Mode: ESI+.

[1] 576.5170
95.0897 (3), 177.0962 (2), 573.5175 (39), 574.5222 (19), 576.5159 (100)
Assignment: Likely inorganic or metal-containing ion. Confidence 0.65. Elutes at 9.7 min.

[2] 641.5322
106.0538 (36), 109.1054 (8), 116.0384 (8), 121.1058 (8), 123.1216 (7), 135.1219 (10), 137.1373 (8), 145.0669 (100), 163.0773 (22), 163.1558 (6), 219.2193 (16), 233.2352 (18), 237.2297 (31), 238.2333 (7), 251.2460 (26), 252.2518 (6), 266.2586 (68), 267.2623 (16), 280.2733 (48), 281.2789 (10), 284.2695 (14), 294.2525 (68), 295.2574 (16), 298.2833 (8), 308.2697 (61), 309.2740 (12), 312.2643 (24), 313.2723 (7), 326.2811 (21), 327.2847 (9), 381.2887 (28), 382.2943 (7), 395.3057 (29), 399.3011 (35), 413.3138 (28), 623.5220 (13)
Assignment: Losses from the precursor: H2O to 623.5220. By mass alone: 163.1558 C6H19N4O+. Formula: undetermined. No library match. Elutes at 9.9 min.

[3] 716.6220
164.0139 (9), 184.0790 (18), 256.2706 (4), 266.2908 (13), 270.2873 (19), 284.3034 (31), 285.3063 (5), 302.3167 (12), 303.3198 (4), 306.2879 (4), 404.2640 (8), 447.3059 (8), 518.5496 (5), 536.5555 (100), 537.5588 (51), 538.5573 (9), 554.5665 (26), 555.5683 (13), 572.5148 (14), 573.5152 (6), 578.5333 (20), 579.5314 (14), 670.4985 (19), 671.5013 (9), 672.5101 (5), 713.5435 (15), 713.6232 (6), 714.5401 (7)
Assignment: Best ion formula, uncertain: C45H82NO5+. Elutes at 10.3 min.

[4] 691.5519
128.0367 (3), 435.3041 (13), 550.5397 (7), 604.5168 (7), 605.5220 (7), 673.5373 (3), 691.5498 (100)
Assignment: Likely inorganic or metal-containing ion. Confidence 0.65. Elutes at 10.5 min.

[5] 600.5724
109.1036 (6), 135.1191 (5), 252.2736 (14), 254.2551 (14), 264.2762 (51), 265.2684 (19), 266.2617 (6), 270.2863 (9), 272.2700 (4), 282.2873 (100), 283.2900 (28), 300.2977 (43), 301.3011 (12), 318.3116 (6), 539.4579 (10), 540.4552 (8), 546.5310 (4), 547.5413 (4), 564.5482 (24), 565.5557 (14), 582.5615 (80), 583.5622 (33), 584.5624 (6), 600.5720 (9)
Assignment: Best ion formula, uncertain: C40H74NO2+. Some main peaks are unassigned, so the spectrum may be mixed. Elutes at 10.6 min.

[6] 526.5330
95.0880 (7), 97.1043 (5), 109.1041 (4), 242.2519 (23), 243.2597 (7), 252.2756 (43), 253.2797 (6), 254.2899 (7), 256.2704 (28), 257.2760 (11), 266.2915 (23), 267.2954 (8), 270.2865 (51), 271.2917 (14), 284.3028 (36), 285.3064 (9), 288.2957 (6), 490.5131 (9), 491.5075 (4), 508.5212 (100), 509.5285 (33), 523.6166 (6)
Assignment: Best ion formula, uncertain: C32H68N3O2+. This ion alone may not settle the call. Some main peaks are unassigned, so the spectrum may be mixed. Elutes at 10.7 min.

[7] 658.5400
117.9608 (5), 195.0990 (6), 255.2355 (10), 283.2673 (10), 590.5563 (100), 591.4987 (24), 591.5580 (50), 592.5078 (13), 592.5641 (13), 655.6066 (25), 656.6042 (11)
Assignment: Likely inorganic or metal-containing ion. Confidence 0.80. Elutes at 11.8 min.

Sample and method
Source: Homo sapiens
MS platform: maXis
This injection: extract: methanol; material: saliva; treatment: before tooth brushing; time: time point 1
Dataset: SEED - Saliva Metabolomics
